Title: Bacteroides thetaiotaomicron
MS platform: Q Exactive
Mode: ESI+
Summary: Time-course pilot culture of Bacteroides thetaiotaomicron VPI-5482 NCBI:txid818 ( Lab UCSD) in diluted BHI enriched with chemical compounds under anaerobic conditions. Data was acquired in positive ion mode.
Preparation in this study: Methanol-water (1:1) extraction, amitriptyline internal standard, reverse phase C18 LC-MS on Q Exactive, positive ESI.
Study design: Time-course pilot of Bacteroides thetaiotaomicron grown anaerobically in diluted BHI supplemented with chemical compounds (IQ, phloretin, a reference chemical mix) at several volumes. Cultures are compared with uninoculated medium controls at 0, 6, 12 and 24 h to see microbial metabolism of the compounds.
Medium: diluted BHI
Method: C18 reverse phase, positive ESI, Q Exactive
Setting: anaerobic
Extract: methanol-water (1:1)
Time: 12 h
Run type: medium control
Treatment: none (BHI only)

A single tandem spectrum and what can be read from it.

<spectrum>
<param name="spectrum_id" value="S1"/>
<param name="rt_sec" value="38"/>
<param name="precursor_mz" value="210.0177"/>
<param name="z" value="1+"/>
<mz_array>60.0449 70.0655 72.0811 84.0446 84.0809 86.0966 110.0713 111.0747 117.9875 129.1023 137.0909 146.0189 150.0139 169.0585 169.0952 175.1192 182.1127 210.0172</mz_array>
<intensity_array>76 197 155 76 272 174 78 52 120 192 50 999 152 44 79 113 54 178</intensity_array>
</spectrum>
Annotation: By mass alone: 84.0446 C4H6NO+, 70.0655 C4H8N+, 60.0449 C2H6NO+.
